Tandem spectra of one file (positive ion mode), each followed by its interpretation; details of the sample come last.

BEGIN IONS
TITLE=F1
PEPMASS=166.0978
83.0594 4 C4H7N2+
84.0462 4
85.0466 3
99.9597 4
122.0973 4
124.0857 56 C6H10N3+
124.1511 3
124.1663 2
125.0654 6
134.1433 5
166.0962 100 precursor
END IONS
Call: C8H12N3O+; most likely C8H11N3O as [M+H]+. No structure assigned. A better scan would help confirm this. RT 526 s.
Ranked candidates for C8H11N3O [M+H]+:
- CC(=O)Nc1cnc(C)nc1C (in silico) 0.05
- N-(2,5-dimethylpyrimidin-4-yl)acetamide, CC(=O)Nc1nc(C)ncc1C (in silico) 0.05
- N-(4,6-dimethylpyrimidin-2-yl)acetamide, CC(=O)Nc1nc(C)cc(C)n1 0.04
- 1-(4,6-dimethyl-1,3,5-triazin-2-yl)propan-2-one, CC(=O)Cc1nc(C)nc(C)n1 0.04
- something else 0.82

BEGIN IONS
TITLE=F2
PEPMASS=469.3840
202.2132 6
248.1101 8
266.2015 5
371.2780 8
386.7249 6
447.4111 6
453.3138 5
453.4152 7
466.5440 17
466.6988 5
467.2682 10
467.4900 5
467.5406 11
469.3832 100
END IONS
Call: Best ion formula, uncertain: C26H54NaO5+. Another ion of the same compound would help confirm this. RT 512 s.

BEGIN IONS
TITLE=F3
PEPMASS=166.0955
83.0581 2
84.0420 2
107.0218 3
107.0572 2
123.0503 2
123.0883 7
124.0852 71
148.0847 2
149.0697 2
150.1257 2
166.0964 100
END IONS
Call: Formula candidates: C6H13N3NaO+ (80% of fragment height). Neutral losses: C2H2O to 124.0852. RT 543 s.

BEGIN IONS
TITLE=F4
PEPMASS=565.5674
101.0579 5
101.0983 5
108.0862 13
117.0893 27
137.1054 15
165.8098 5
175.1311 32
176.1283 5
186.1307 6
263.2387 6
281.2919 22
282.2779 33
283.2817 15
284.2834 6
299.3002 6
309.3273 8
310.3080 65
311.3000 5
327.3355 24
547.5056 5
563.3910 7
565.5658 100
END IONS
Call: Best ion formula, uncertain: C36H73N2O2+. A better scan would help confirm this. RT 540 s.

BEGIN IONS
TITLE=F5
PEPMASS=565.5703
99.0798 3 C6H11O+
108.0849 5
117.0876 12
132.0645 2
175.1358 8 C12H17N+•
233.1723 3
281.2909 8
282.2795 50 C18H36NO+
283.2826 11
299.3034 14 C18H39N2O+
300.3148 2
309.3244 10 C20H41N2+
310.3101 44 C20H40NO+
311.3123 8
327.3405 7
328.3392 4
435.4146 3
562.3079 4
563.2073 2
563.3727 2
563.5436 3
565.5679 100 precursor
END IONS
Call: Best ion formula, uncertain: C36H73N2O2+. A better scan would help confirm this. RT 542 s.
Ranked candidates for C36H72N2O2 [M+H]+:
- N-[2-(hexadecanoylamino)ethyl]octadecanamide, CCCCCCCCCCCCCCCCCC(=O)NCCNC(=O)CCCCCCCCCCCCCCC 0.15
- N-[4-(hexadecanoylamino)butyl]hexadecanamide, CCCCCCCCCCCCCCCC(=O)NCCCCNC(=O)CCCCCCCCCCCCCCC 0.10
- something else 0.75

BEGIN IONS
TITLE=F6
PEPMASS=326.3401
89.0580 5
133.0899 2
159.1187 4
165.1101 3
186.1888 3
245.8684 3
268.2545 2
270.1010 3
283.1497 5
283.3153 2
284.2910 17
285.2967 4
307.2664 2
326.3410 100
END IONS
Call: Best ion formula, uncertain: C21H44NO+. A better scan would help confirm this. RT 507 s.

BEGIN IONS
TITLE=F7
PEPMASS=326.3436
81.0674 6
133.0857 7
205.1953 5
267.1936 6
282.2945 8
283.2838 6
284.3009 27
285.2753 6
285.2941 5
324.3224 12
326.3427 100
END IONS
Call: Ion formula C21H44NO+; adduct and structure open. A better scan would help confirm this. RT 506 s.

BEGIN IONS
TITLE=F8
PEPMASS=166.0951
84.0468 6
124.0857 68 C6H10N3+
125.0674 4
149.0716 3 C8H9N2O+
166.0961 100 precursor
END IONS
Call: C8H12N3O+; most likely C8H11N3O as [M+H]+. No structure assigned. RT 525 s.

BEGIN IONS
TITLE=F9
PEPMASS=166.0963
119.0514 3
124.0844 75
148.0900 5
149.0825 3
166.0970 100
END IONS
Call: Best ion formula, uncertain: C8H12N3O+. A better scan would help confirm this. RT 508 s.

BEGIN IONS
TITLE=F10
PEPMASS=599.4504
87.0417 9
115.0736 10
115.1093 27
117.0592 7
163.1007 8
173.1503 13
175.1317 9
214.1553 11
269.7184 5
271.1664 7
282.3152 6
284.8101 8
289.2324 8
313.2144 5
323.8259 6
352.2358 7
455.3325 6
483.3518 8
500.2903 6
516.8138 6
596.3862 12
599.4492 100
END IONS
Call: Best ion formula, uncertain: C32H64NaO8+. Another ion of the same compound would help confirm this. RT 519 s.

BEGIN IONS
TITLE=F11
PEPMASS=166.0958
83.0584 3
84.0447 7 C4H6NO+
124.0864 88 C6H10N3+
125.0747 16
149.0810 4
150.0640 3
166.0963 100 precursor
END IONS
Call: C8H12N3O+; most likely C8H11N3O as [M+H]+. No structure assigned. RT 511 s.
Ranked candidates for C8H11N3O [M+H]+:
- CC(=O)Nc1ccc(C)c(N)n1 (in silico) 0.08
- CC(=O)Nc1cc(C)cc(N)n1 (in silico) 0.04
- CC(=O)Nc1nc(N)ccc1C (in silico) 0.03
- something else 0.85

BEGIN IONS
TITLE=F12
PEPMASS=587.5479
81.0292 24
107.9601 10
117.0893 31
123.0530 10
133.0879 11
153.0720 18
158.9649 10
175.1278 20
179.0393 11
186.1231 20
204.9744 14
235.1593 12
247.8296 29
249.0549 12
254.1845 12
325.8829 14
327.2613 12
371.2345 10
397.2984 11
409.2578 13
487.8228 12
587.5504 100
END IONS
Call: Best ion formula, uncertain: C36H72N2NaO2+. Another ion of the same compound would help confirm this. Some main peaks are unassigned, so the spectrum may be mixed. RT 542 s.

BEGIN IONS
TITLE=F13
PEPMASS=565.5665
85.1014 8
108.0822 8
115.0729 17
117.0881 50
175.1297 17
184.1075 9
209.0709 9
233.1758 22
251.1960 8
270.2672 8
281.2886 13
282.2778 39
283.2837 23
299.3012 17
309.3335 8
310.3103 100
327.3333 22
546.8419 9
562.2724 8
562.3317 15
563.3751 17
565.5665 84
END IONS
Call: Best ion formula, uncertain: C36H73N2O2+. RT 539 s.

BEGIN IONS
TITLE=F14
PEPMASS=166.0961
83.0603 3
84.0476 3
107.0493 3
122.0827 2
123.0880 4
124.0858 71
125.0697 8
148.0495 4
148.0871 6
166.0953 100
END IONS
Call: Neutral losses: C2H2O to 124.0858. Small ions: 124.0858 C6H10N3+. RT 535 s.

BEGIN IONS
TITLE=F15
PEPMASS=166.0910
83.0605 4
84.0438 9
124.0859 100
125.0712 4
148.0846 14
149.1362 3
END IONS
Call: No annotation. RT 538 s.

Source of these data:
Species: Homo sapiens
Acquired on: maXis impact HD
Preparation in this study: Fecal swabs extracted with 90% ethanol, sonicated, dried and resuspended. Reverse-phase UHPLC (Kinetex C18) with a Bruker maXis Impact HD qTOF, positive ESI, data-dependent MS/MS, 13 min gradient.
Extract: 90% ethanol-water
Method: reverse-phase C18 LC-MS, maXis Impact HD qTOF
Material: stool (fecal swab)
Project: American Gut Phase 1 - Metabolomics
